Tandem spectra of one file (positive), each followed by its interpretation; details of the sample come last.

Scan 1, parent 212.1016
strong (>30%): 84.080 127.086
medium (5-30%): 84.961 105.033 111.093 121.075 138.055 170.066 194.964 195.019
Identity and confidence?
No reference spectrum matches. Formula: undetermined. By mass alone: 138.055 C7H8NO2+, 127.086 C6H11N2O+, 84.080 C5H10N+. RT = 4.0 min

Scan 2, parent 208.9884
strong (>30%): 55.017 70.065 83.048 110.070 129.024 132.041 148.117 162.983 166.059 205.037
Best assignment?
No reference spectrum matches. Formula: undetermined. Neutral losses: CH2O2 to 162.983. By mass alone: 55.017 C3H3O+. RT = 4.0 min

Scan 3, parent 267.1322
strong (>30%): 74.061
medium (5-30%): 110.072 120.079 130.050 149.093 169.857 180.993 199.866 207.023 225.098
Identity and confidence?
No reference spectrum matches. Formula: undetermined. By mass alone: 130.050 C5H8NO3+, 74.061 C3H8NO+. RT = 4.0 min

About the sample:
Organism or sample type: Homo sapiens
Mass spectrometer: 6545 Q-TOF LC/MS
Method: reversed-phase LC
Dose: 5 uL injection
Project: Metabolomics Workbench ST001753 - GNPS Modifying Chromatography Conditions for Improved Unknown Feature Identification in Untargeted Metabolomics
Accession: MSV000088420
